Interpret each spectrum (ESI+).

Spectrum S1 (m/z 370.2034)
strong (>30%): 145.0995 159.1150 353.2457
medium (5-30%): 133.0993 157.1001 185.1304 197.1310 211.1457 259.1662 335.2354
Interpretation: Likely formula C19H31NO4S ([M+H]+, ion C19H32NO4S+). A better scan would help confirm this. RT = 307 s.
Annotated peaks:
- m/z 133.0993 C10H13+
- m/z 145.0995 C11H13+
- m/z 157.1001 C12H13+
- m/z 159.1150 C12H15+
- m/z 185.1304 C14H17+ (loss of C5H15NO4S)
- m/z 197.1310 C15H17+ (loss of C4H15NO4S)
- m/z 211.1457 C16H19+ (loss of C3H13NO4S)
- m/z 259.1662 C17H23O2+ (loss of C2H9NO2S)

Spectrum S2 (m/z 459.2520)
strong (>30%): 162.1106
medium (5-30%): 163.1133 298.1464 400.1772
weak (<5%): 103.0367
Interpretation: Neutral losses: C3H9N to 400.1772. Tentative formulas, best first: C22H39N2O6S+ (score 0.17, explains 95%). RT = 308 s

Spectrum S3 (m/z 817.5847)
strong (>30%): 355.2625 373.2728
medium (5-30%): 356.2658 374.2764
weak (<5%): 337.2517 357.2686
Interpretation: Ion formula C48H81O10+; adduct and structure open. RT = 311 s

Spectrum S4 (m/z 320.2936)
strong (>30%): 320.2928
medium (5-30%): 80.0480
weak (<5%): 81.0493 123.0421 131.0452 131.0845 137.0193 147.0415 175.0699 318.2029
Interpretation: Best ion formula, uncertain: C21H38NO+. A better scan would help confirm this. RT = 312 s.
Annotated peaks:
- m/z 80.0480 C5H6N+
- m/z 131.0845 C10H11+ (loss of C11H27NO)
- m/z 320.2928 precursor

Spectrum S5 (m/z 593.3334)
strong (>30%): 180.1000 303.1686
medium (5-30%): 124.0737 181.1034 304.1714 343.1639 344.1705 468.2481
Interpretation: Tentatively Urobilinogen, CCC1=C(C)C(Cc2[nH]c(Cc3[nH]c(CC4NC(=O)C(C)=C4CC)c(C)c3CCC(=O)O)c(CCC(=O)O)c2C)NC1=O (C33H44N4O6, [M+H]+). Likely class: Tetrapyrroles and derivatives. RT = 314 s.
Ranked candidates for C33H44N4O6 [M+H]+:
- Urobilinogen, CCC1=C(C)C(Cc2[nH]c(Cc3[nH]c(CC4NC(=O)C(C)=C4CC)c(C)c3CCC(=O)O)c(CCC(=O)O)c2C)NC1=O, p=0.65
- CCC1=C(C)C(Cc2[nH]c(Cc3[nH]c(CC4NC(=O)C(CC)=C4C)c(C)c3CCC(=O)O)c(CCC(=O)O)c2C)NC1=O, p=0.06
- other, p=0.29
Annotated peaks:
- m/z 124.0737 C7H10NO+
- m/z 180.1000 C10H14NO2+
- m/z 303.1686 C17H23N2O3+
- m/z 344.1705 C22H22N3O+

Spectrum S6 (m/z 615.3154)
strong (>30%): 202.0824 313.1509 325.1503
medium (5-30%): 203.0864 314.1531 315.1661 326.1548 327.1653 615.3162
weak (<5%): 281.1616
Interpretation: [M+Na]+ of C33H44N4O6, probably Urobilinogen, CCC1=C(C)C(Cc2[nH]c(Cc3[nH]c(CC4NC(=O)C(C)=C4CC)c(C)c3CCC(=O)O)c(CCC(=O)O)c2C)NC1=O. Likely class: Tetrapyrroles and derivatives. RT = 315 s.
Ranked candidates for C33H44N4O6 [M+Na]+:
- Urobilinogen, CCC1=C(C)C(Cc2[nH]c(Cc3[nH]c(CC4NC(=O)C(C)=C4CC)c(C)c3CCC(=O)O)c(CCC(=O)O)c2C)NC1=O, p=0.71
- CCC1=C(C)C(Cc2[nH]c(Cc3[nH]c(CC4NC(=O)C(CC)=C4C)c(C)c3CCC(=O)O)c(CCC(=O)O)c2C)NC1=O, p=0.08
- other, p=0.21
Annotated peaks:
- m/z 202.0824 C10H13NNaO2+
- m/z 615.3162 precursor

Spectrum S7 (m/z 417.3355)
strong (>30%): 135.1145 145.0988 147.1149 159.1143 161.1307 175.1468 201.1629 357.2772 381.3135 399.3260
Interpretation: Tentatively 5beta-Bufol, CC(CCCC(C)(O)CO)C1CCC2C3C(O)CC4CC(O)CCC4(C)C3CC(O)C12C or a related isomer (C27H48O5, [M+H-2H2O]+). Likely class: Steroids and steroid derivatives. RT = 318 s.
Ranked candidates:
- 5beta-Bufol, CC(CCCC(C)(O)CO)C1CCC2C3C(O)CC4CC(O)CCC4(C)C3CC(O)C12C as [M+H-2H2O]+, p=0.09
- 3alpha,7alpha,12alpha-trihydroxy-5beta-cholestan-26-al, CC(C=O)CCCC(C)C1CCC2C3C(O)CC4CC(O)CCC4(C)C3CC(O)C12C as [M+H-H2O]+, p=0.08
- Latimerol, CC(CCCC(CO)CO)C1CCC2C3C(O)CC4CC(O)CCC4(C)C3CC(O)C12C as [M+H-2H2O]+, p=0.03
- other, p=0.80
Annotated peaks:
- m/z 135.1145 C10H15+
- m/z 145.0988 C11H13+
- m/z 147.1149 C11H15+
- m/z 159.1143 C12H15+
- m/z 161.1307 C12H17+
- m/z 175.1468 C13H19+
- m/z 201.1629 C15H21+
- m/z 357.2772 C24H37O2+ (loss of C3H8O)
- m/z 381.3135 C27H41O+ (loss of 2 H2O)

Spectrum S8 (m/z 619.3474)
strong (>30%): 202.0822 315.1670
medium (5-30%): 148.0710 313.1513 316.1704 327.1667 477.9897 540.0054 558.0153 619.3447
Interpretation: [M+Na]+ of C33H48N4O6, probably Stercobilinogen, CCC1C(=O)NC(Cc2[nH]c(Cc3[nH]c(CC4NC(=O)C(C)C4CC)c(C)c3CCC(=O)O)c(CCC(=O)O)c2C)C1C. RT = 321 s.
Ranked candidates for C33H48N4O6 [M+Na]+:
- Stercobilinogen, CCC1C(=O)NC(Cc2[nH]c(Cc3[nH]c(CC4NC(=O)C(C)C4CC)c(C)c3CCC(=O)O)c(CCC(=O)O)c2C)C1C, p=0.71
- other, p=0.29
Annotated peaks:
- m/z 202.0822 C10H13NNaO2+
- m/z 619.3447 precursor

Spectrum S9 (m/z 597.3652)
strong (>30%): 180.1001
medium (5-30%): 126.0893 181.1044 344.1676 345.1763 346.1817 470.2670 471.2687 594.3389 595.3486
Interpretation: Tentatively Stercobilinogen, CCC1C(=O)NC(Cc2[nH]c(Cc3[nH]c(CC4NC(=O)C(C)C4CC)c(C)c3CCC(=O)O)c(CCC(=O)O)c2C)C1C or a related isomer (C33H48N4O6, [M+H]+). Likely class: Tetrapyrroles and derivatives. RT = 323 s.
Ranked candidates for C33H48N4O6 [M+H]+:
- Stercobilinogen, CCC1C(=O)NC(Cc2[nH]c(Cc3[nH]c(CC4NC(=O)C(C)C4CC)c(C)c3CCC(=O)O)c(CCC(=O)O)c2C)C1C, p=0.41
- other, p=0.59
Annotated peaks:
- m/z 126.0893 C7H12NO+
- m/z 180.1001 C10H14NO2+
- m/z 345.1763 C19H25N2O4+
- m/z 470.2670 C31H36NO3+ (loss of C2H13N3O3)

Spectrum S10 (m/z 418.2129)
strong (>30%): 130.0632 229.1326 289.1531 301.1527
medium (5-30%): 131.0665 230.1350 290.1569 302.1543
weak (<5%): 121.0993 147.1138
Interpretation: Likely formula C25H27N3O3 ([M+H]+, ion C25H28N3O3+). RT = 324 s.
Annotated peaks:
- m/z 121.0993 C9H13+
- m/z 130.0632 C9H8N+
- m/z 229.1326 C14H17N2O+ (loss of C11H11NO2)
- m/z 289.1531 C16H21N2O3+ (loss of C9H7N)
- m/z 301.1527 C17H21N2O3+ (loss of C8H7N)

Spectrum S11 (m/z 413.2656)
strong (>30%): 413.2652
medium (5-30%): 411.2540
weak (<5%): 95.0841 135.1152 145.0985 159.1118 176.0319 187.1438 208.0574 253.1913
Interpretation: Best ion formula, uncertain: C24H38NaO4+. Likely class: Steroids and steroid derivatives. RT = 327 s.
Ranked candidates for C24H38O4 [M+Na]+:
- Apocholic acid, CC(CCC(=O)O)C1CCC2=C3CCC4CC(O)CCC4(C)C3CC(O)C21C, p=0.35
- 3alpha,12beta-Dihydroxy-5beta-chol-6-en-24-oic Acid, CC(CCC(=O)O)C1CCC2C3C=CC4CC(O)CCC4(C)C3CC(O)C12C, p=0.04
- other, p=0.61
Annotated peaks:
- m/z 95.0841 C7H11+
- m/z 135.1152 C10H15+
- m/z 413.2652 precursor

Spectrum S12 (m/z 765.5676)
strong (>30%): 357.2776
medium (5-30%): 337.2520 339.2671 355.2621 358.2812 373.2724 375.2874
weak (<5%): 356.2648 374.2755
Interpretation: Best ion formula, uncertain: C48H77O7+. A better scan would help confirm this. RT = 334 s.
Ranked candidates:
- CC(CCC(=O)OC1CCC2(C)C(C1)CC(O)C1C2CCC2(C)C(C(C)CCC(=O)O)CCC12)C1CCC2C3C(=O)CC4CC(O)CCC4(C)C3CCC12C as [M+H]+, p=0.16
- CC(CCC(=O)O)C1CCC2C3C(O)CC4CC(OC(=O)CCC(C)C5CCC6C7C(O)CC8CC(O)CCC8(C)C7CC(O)C56C)CCC4(C)C3CCC12C as [M+H-H2O]+, p=0.06
- other, p=0.78
Annotated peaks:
- m/z 339.2671 C24H35O+
- m/z 355.2621 C24H35O2+
- m/z 357.2776 C24H37O2+
- m/z 373.2724 C24H37O3+
- m/z 375.2874 C24H39O3+

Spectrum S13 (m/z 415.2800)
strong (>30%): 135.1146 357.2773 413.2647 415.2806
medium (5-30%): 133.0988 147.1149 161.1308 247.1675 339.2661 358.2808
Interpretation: Tentatively ChenoDeoxyCholic acid, CC(CCC(=O)O)C1CCC2C3C(O)CC4CC(O)CCC4(C)C3CCC12C or a related isomer (C24H40O4, [M+Na]+). Likely class: Steroids and steroid derivatives. A better scan would help confirm this. RT = 334 s.
Ranked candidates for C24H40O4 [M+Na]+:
- Hyodeoxycholic acid, CC(CCC(=O)O)C1CCC2C3CC(O)C4CC(O)CCC4(C)C3CCC12C, p=0.07
- Deoxycholic acid, CC(CCC(=O)O)C1CCC2C3CCC4CC(O)CCC4(C)C3CC(O)C12C, p=0.06
- ChenoDeoxyCholic acid, CC(CCC(=O)O)C1CCC2C3C(O)CC4CC(O)CCC4(C)C3CCC12C, p=0.04
- 1beta,3alpha-Dihydroxy-5beta-cholan-24-oic Acid, CC(CCC(=O)O)C1CCC2C3CCC4CC(O)CC(O)C4(C)C3CCC12C, p=0.03
- other, p=0.80
Annotated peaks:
- m/z 133.0988 C10H13+
- m/z 135.1146 C10H15+
- m/z 147.1149 C11H15+
- m/z 161.1308 C12H17+
- m/z 247.1675 C16H23O2+ (loss of C8H17NaO2)
- m/z 339.2661 C24H35O+ (loss of H5NaO3)
- m/z 357.2773 C24H37O2+ (loss of H3NaO2)
- m/z 415.2806 precursor

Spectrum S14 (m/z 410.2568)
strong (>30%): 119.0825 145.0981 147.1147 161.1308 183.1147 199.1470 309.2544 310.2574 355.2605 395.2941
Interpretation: Low-mass fragments fit 161.1308 C12H17+. RT = 339 s

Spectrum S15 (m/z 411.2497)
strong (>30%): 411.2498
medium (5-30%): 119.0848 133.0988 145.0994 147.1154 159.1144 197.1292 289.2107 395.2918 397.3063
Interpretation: Likely formula C24H36O4 ([M+Na]+, ion C24H36NaO4+). Likely class: Steroids and steroid derivatives. A better scan would help confirm this. RT = 340 s.
Ranked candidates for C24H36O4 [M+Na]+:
- 3,12-Diketocholanic acid, CC(CCC(=O)O)C1CCC2C3CCC4CC(=O)CCC4(C)C3CC(=O)C12C, p=0.32
- 7alpha-hydroxy-3-oxochol-4-en-24-oate, CC(CCC(=O)O)C1CCC2C3C(O)CC4=CC(=O)CCC4(C)C3CCC12C, p=0.13
- 3,6-Diketocholanic acid, CC(CCC(=O)O)C1CCC2C3CC(=O)C4CC(=O)CCC4(C)C3CCC12C, p=0.07
- CC(CCC(=O)O)C1CC(=O)C2=C3CCC4CC(O)CCC4(C)C3CCC21C, p=0.04
- other, p=0.44
Annotated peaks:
- m/z 119.0848 C9H11+
- m/z 133.0988 C10H13+
- m/z 145.0994 C11H13+
- m/z 147.1154 C11H15+
- m/z 159.1144 C12H15+
- m/z 289.2107 C17H30NaO2+ (loss of C7H6O2)
- m/z 411.2498 precursor

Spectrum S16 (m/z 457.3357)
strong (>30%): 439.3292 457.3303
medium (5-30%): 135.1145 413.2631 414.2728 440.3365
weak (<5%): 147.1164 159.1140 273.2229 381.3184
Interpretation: Low-mass fragments fit 147.1164 C11H15+. RT = 341 s

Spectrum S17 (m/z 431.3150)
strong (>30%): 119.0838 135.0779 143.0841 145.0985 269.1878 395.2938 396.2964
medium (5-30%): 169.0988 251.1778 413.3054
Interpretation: Ion formula C27H43O4+; adduct and structure open. RT = 341 s.
Annotated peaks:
- m/z 119.0838 C9H11+
- m/z 135.0779 C9H11O+
- m/z 143.0841 C11H11+
- m/z 145.0985 C11H13+
- m/z 169.0988 C13H13+
- m/z 269.1878 C19H25O+ (loss of C8H18O3)

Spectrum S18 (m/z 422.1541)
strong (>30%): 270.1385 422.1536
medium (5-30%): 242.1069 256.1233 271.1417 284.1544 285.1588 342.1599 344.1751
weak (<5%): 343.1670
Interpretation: Tentatively CC(C)c1nc(N(C)S(C)(=O)=O)nc(-c2ccc(F)cc2)c1C=CC1OCCO1 or a related isomer (C20H24FN3O4S, [M+H]+). RT = 353 s.
Annotated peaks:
- m/z 242.1069 C14H13FN3+ (loss of C6H12O4S)
- m/z 344.1751 C19H23FN3O2+ (loss of CH2O2S)
- m/z 422.1536 precursor

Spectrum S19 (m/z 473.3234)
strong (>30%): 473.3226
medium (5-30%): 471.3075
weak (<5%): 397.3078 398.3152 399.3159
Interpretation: Best ion formula, uncertain: C27H46NaO5+. A better scan would help confirm this. RT = 360 s

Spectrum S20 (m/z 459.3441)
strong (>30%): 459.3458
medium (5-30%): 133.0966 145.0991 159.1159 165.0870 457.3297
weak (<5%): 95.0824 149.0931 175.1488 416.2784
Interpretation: Best ion formula, uncertain: C29H47O4+. RT = 363 s

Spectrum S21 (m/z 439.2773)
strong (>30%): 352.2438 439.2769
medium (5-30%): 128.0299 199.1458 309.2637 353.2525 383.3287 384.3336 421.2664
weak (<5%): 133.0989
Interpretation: Best ion formula, uncertain: C21H40N2NaO6+. RT = 368 s.
Annotated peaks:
- m/z 128.0299 C3H7NNaO3+
- m/z 133.0989 C10H13+
- m/z 199.1458 C15H19+
- m/z 439.2769 precursor

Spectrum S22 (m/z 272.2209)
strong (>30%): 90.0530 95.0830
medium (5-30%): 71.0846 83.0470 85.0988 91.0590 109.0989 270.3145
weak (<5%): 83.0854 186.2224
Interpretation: Best ion formula, uncertain: C15H30NO3+. Likely class: Carboxylic acids and derivatives. A better scan would help confirm this. RT = 374 s.
Ranked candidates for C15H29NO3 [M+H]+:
- N-Dodecanoyl-N-methylglycine, CCCCCCCCCCCC(=O)N(C)CC(=O)O, p=0.18
- 3-(dodecanoylamino)propanoic acid, CCCCCCCCCCCC(=O)NCCC(=O)O, p=0.03
- other, p=0.79
Annotated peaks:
- m/z 71.0846 C5H11+
- m/z 83.0470 C5H7O+ (loss of C10H23NO2)
- m/z 83.0854 C6H11+ (loss of C9H19NO3)
- m/z 90.0530 C3H8NO2+ (loss of C12H22O)
- m/z 109.0989 C8H13+ (loss of C7H17NO3)

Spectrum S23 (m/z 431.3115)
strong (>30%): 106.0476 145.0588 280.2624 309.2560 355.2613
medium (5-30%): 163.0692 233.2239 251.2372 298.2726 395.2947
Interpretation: Likely formula C22H42N2O6 ([M+H]+, ion C22H43N2O6+). Likely class: Carboxylic acids and derivatives. A better scan would help confirm this. RT = 387 s.
Ranked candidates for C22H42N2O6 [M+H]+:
- N-3-hydroxy-13-methyl-hexadecanoyl glycyl-serine, CC(C)CCCCCCCCCCCC(O)CC(=O)NCC(=O)NC(CO)C(=O)O, p=0.27
- CCCC(C)CCCCCCCCCC(O)CC(=O)NCC(=O)NC(CO)C(=O)O, p=0.04
- CCCCCCCCCCCCCCC(O)CC(=O)NCC(=O)NC(CO)C(=O)O (in silico), p=0.03
- other, p=0.66
Annotated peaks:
- m/z 106.0476 C3H8NO3+
- m/z 145.0588 C5H9N2O3+
- m/z 163.0692 C5H11N2O4+
- m/z 233.2239 C17H29+ (loss of C5H14N2O6)
- m/z 280.2624 C18H34NO+ (loss of C4H9NO5)
- m/z 298.2726 C18H36NO2+ (loss of C4H7NO4)

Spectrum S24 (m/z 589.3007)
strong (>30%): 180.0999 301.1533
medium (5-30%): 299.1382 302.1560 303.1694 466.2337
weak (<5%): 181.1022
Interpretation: Likely formula C33H40N4O6 ([M+H]+, ion C33H41N4O6+). Likely class: Tetrapyrroles and derivatives. RT = 393 s.
Ranked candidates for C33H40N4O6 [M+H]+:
- C=CC1=C(C)C(Cc2[nH]c(Cc3[nH]c(CC4NC(=O)C(C)=C4C=C)c(C)c3CCC(=O)O)c(CCC(=O)O)c2C)NC1=O, p=0.30
- C=CC1=C(C)C(Cc2[nH]c(Cc3[nH]c(CC4NC(=O)C(C=C)=C4C)c(C)c3CCC(=O)O)c(CCC(=O)O)c2C)NC1=O (in silico), p=0.03
- other, p=0.67
Annotated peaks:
- m/z 180.0999 C10H14NO2+
- m/z 466.2337 C31H32NO3+ (loss of C2H9N3O3)

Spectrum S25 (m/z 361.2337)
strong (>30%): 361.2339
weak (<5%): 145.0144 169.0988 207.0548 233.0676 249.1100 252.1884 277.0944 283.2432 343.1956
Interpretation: Best ion formula, uncertain: C20H34NaO4+. A better scan would help confirm this. RT = 395 s

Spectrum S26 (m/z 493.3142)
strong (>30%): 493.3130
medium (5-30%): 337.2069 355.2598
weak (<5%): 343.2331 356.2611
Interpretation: Likely formula C26H46O7 ([M+Na]+, ion C26H46NaO7+). Another ion of the same compound would help confirm this. RT = 399 s

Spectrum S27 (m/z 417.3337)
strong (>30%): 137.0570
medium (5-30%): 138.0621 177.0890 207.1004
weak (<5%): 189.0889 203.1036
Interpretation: Best ion formula, uncertain: C27H45O3+. RT = 425 s.
Annotated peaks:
- m/z 137.0570 C8H9O2+
- m/z 177.0890 C11H13O2+
- m/z 189.0889 C12H13O2+
- m/z 207.1004 C12H15O3+

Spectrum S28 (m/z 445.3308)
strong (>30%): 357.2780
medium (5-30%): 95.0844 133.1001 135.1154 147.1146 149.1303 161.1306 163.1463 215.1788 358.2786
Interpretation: Tentatively CC(CCC(=O)OCC=CCO)C1CCC2C3CCC4CC(O)CCC4(C)C3CC(O)C12C (C28H46O5, [M+H-H2O]+). RT = 441 s.
Ranked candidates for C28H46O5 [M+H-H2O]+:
- CC(CCC(=O)OCC=CCO)C1CCC2C3CCC4CC(O)CCC4(C)C3CC(O)C12C, p=0.58
- CC(CCC(=O)OCC=CCO)C1CCC2C3C(O)CC4CC(O)CCC4(C)C3CCC12C, p=0.16
- other, p=0.26
Annotated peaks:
- m/z 95.0844 C7H11+
- m/z 133.1001 C10H13+
- m/z 135.1154 C10H15+
- m/z 147.1146 C11H15+
- m/z 149.1303 C11H17+
- m/z 161.1306 C12H17+
- m/z 163.1463 C12H19+
- m/z 215.1788 C16H23+
- m/z 357.2780 C24H37O2+ (loss of C4H8O2)

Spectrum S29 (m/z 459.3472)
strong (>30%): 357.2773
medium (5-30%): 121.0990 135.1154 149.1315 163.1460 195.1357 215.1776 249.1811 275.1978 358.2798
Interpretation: Best ion formula, uncertain: C29H47O4+. Likely class: Steroids and steroid derivatives. RT = 459 s.
Annotated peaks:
- m/z 121.0990 C9H13+
- m/z 135.1154 C10H15+
- m/z 149.1315 C11H17+
- m/z 163.1460 C12H19+
- m/z 195.1357 C12H19O2+
- m/z 215.1776 C16H23+
- m/z 249.1811 C16H25O2+
- m/z 275.1978 C18H27O2+ (loss of C11H20O2)
- m/z 357.2773 C24H37O2+ (loss of C5H10O2)

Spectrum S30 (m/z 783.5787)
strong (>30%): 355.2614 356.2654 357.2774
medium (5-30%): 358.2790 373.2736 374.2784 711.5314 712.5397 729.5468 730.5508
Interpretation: Tentatively CC(CCC(=O)O)C1CCC2C3C(O)CC4CC(OC(=O)CCC(C)C5CCC6C7C(O)CC8CC(O)CCC8(C)C7CC(O)C56C)CCC4(C)C3CCC12C or a related isomer (C48H78O8, [M+H]+). RT = 482 s.
Ranked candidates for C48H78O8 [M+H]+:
- CC(CCC(=O)O)C1CCC2C3C(O)CC4CC(OC(=O)CCC(C)C5CCC6C7C(O)CC8CC(O)CCC8(C)C7CC(O)C56C)CCC4(C)C3CCC12C, p=0.40
- CC(CCC(=O)OC1CCC2(C)C(C1)CC(O)C1C2CC(O)C2(C)C(C(C)CCC(=O)O)CCC12)C1CCC2C3CCC4CC(O)CCC4(C)C3CC(O)C12C, p=0.12
- CC(CCC(=O)OC1CCC2(C)C(C1)CC(O)C1C2CC(O)C2(C)C(C(C)CCC(=O)O)CCC12)C1CCC2C3C(O)CC4CC(O)CCC4(C)C3CCC12C, p=0.07
- other, p=0.41
Annotated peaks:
- m/z 355.2614 C24H35O2+
- m/z 357.2774 C24H37O2+
- m/z 711.5314 C48H71O4+ (loss of H8O4)

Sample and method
Species: Homo sapiens
Mass spectrometer: maXis
Preparation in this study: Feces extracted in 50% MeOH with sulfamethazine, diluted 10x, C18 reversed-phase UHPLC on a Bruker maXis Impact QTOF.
Method: C18 RP-UHPLC, Bruker maXis Impact
Material: feces
Clinical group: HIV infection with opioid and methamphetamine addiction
Treatment: no buffer
Extract: 50% methanol
Data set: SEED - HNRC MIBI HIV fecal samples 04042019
